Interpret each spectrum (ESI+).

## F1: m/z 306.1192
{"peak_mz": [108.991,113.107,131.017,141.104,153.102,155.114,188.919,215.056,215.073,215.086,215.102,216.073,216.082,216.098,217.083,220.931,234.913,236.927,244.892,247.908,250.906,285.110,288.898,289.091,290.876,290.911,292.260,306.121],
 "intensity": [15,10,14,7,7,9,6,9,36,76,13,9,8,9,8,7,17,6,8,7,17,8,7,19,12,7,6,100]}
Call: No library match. Formula: undetermined. Neutral losses: NH3 to 289.091, C3H9NO2 to 215.056. By mass alone: 113.107 C6H13N2+. Retention 3.2 min.

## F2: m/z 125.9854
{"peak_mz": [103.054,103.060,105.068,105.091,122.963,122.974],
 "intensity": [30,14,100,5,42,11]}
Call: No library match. Formula: undetermined. Retention 3.6 min.

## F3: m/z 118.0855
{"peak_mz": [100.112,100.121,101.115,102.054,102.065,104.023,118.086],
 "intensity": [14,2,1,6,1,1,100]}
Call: Ion formula probably C5H12NO2+. Retention 7.6 min.

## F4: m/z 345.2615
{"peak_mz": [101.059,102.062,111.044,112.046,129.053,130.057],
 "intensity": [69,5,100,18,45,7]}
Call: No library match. Formula candidates: C19H37O5+ (score 0.31, explains 53%). Retention 9.4 min.

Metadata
Study organism: Environmental
MS platform: Agilent 6545 LC/Q-TOF
Material: ex vivo human gut microbiome community
Treatment: nicardipine
Project: Drug metabolism by the human gut microbiome
Keywords: Human microbiome, drug metabolism
